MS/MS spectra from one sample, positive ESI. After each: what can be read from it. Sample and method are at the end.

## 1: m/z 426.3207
other peaks: 424.2583, 357.2837, 353.2453, 245.1567, 225.1655, 211.0249, 199.1410, 187.1506, 168.0437, 141.0900 [C8H13O2+], 99.0412
main peaks: 426.3188 [C24H44NO5+ precursor], 374.2743, 373.2733 [C24H37O3+], 371.2564, 356.2680, 355.2621 [C24H35O2+], 159.1158 [C12H15+]
ID: Likely formula C24H40O5 ([M+NH4]+, ion C24H44NO5+). Class: Steroids and steroid derivatives. Eluted at 5.3 min.
Chance of each structure for C24H40O5 [M+NH4]+: Muricholic acid, CC(CCC(=O)O)C1CCC2C3C(O)C(O)C4CC(O)CCC4(C)C3CCC12C 0.30; cholic acid, CC(CCC(=O)O)C1CCC2C3C(O)CC4CC(O)CCC4(C)C3CC(O)C12C 0.30; 1,3,12-Trihydroxycholan-24-oic acid, CC(CCC(=O)O)C1CCC2C3CCC4CC(O)CC(O)C4(C)C3CC(O)C12C 0.04; none of these 0.36

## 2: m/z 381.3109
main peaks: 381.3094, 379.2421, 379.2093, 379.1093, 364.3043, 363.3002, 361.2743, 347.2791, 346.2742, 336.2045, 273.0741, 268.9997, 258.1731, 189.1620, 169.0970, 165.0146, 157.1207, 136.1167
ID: Ion formula probably C22H41N2O3+. A better scan would help confirm this. Much of the strong signal is not assigned to this ion. Eluted at 5.3 min.

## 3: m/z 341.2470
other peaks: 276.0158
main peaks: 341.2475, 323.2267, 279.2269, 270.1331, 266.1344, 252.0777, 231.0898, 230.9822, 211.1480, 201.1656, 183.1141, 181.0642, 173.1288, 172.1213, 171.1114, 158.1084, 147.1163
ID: Ion formula C23H33O2+; adduct and structure open. A better scan would help confirm this. Eluted at 5.1 min.

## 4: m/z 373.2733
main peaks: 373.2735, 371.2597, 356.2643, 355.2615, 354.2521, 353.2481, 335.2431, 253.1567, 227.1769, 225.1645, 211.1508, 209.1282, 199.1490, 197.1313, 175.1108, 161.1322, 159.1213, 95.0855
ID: Ion formula probably C24H37O3+. Eluted at 5.1 min.

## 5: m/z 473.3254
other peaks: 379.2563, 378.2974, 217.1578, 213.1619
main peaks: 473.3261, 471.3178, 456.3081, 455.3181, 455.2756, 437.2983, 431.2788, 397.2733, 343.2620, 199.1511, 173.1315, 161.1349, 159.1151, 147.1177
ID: Ion formula probably C29H45O5+. Eluted at 5.3 min.

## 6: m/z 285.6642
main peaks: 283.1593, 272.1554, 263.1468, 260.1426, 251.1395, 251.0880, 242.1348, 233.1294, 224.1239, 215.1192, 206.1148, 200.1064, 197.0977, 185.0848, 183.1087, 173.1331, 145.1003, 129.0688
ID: No annotation. Eluted at 5.0 min.

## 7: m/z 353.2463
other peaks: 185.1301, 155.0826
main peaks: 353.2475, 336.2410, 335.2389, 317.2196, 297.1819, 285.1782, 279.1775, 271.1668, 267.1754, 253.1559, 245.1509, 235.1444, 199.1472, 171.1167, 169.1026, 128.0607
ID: Ion formula probably C24H33O2+. Another ion of the same compound would help confirm this. Eluted at 5.1 min.

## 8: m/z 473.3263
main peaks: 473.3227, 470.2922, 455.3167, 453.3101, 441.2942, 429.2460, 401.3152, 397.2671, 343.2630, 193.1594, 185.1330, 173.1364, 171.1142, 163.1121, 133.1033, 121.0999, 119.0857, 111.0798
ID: Ion formula probably C29H45O5+. A better scan would help confirm this. Eluted at 5.3 min.

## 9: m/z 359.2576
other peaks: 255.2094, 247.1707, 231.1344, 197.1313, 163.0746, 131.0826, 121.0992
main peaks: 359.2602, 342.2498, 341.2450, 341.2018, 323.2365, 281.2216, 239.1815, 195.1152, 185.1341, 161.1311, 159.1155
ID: Losses from the precursor: 2 H2O to 323.2365. Low-mass fragments fit 161.1311 C12H17+. Eluted at 5.0 min.

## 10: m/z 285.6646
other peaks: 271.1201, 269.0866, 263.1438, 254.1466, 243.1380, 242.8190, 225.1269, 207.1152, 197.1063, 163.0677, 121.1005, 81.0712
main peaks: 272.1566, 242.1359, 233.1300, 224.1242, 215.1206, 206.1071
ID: No annotation. Eluted at 5.2 min.

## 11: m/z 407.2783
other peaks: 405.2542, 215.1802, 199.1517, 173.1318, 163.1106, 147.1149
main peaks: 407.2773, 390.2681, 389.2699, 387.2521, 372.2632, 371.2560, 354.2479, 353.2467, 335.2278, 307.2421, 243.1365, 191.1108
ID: Ion formula C24H39O5+; adduct and structure open. A better scan would help confirm this. Eluted at 5.2 min.

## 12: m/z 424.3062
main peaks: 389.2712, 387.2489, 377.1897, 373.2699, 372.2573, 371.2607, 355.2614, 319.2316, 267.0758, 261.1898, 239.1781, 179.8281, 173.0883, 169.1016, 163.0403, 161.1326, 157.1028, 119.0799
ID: Ion formula C24H42NO5+; adduct and structure open. A better scan would help confirm this. Much of the strong signal is not assigned to this ion. Eluted at 5.2 min.

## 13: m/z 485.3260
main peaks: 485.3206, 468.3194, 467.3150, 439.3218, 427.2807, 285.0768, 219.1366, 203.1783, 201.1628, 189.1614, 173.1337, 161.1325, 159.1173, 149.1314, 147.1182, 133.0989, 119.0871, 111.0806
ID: Losses from the precursor: H2O to 467.3150. Low-mass fragments fit 149.1314 C11H17+, 111.0806 C7H11O+. Eluted at 5.0 min.

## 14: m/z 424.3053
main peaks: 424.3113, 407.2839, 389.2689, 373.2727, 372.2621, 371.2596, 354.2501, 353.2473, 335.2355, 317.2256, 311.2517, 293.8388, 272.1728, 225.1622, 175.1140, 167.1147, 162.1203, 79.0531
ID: Ion formula C24H42NO5+; adduct and structure open. Eluted at 5.2 min.

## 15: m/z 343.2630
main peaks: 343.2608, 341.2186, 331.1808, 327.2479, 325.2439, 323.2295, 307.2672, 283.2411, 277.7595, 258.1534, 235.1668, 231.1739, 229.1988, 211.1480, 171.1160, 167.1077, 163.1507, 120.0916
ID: Ion formula C23H35O2+; adduct and structure open. A better scan would help confirm this. Much of the strong signal is not assigned to this ion. Eluted at 5.3 min.

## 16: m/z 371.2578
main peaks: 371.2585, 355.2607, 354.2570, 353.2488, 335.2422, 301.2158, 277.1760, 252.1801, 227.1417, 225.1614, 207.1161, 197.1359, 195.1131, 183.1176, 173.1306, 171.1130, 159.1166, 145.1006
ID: Ion formula probably C24H35O3+. Eluted at 5.1 min.

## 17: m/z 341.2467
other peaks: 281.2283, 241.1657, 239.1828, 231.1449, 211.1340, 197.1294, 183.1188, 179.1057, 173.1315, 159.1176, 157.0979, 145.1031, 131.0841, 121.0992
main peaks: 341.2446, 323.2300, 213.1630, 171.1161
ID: Ion formula C23H33O2+; adduct and structure open. Eluted at 5.1 min.

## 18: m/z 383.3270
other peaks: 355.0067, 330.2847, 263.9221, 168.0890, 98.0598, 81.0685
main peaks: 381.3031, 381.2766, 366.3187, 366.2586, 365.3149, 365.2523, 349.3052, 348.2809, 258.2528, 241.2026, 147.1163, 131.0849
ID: Ion formula C22H43N2O3+; adduct and structure open. A better scan would help confirm this. Eluted at 5.1 min.

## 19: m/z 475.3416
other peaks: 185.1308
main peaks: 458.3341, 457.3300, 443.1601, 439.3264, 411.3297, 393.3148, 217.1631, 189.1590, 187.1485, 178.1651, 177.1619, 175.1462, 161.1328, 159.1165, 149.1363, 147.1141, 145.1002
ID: Ion formula probably C29H47O5+. Another ion of the same compound would help confirm this. Much of the strong signal is not assigned to this ion. Eluted at 5.2 min.

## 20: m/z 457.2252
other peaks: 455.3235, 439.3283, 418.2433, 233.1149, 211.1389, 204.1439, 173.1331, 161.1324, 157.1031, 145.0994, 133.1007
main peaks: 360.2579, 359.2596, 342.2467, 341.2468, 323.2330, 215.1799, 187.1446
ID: Low-mass fragments fit 133.1007 C10H13+. Eluted at 5.2 min.

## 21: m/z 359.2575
other peaks: 323.2342, 281.2238, 279.2104 [C21H27+], 213.1627 [C16H21+], 159.1155 [C12H15+], 119.0844 [C9H11+]
main peaks: 359.2577 [C23H35O3+ precursor], 342.2493, 341.2459 [C23H33O2+]
ID: Ion formula C23H35O3+; adduct and structure open. Class: Steroids and steroid derivatives. Eluted at 5.1 min.
Chance of each structure for C23H38O5 [M+H-2H2O]+: Norcholic acid, CC(CC(=O)O)C1CCC2C3C(O)CC4CC(O)CCC4(C)C3CC(O)C12C 0.30; none of these 0.70

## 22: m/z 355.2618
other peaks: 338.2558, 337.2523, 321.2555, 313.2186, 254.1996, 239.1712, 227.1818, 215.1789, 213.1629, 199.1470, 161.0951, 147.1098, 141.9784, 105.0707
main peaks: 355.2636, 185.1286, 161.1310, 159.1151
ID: Ion formula C24H35O2+; adduct and structure open. Eluted at 5.0 min.

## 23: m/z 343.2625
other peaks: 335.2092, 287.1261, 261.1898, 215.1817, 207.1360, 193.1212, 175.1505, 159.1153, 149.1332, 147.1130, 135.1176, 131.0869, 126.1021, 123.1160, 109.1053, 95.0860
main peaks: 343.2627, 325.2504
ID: Ion formula C23H35O2+; adduct and structure open. Eluted at 5.3 min.

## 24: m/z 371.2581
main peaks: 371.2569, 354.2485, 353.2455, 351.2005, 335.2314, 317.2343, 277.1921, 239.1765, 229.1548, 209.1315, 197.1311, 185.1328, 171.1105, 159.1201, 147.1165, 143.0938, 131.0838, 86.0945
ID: Low-mass fragments fit 147.1165 C11H15+. Eluted at 5.1 min.

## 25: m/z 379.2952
other peaks: 362.2882, 359.2537, 341.2456, 290.2119, 273.1852, 255.1741, 245.1886 [C17H25O+], 227.1799, 175.1131, 175.0763, 163.0743 [C10H11O2+], 151.0746 [C9H11O2+], 147.0803 [C10H11O+]
main peaks: 379.2948 [C22H39N2O3+ precursor], 361.2848 [C22H37N2O2+], 344.2578 [C22H34NO2+]
ID: Likely formula C22H38N2O3 ([M+H]+, ion C22H39N2O3+). Eluted at 5.0 min.

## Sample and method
Sample origin: Mus musculus
Mass spectrometer: maXis
Health: autism spectrum disorder model
Title: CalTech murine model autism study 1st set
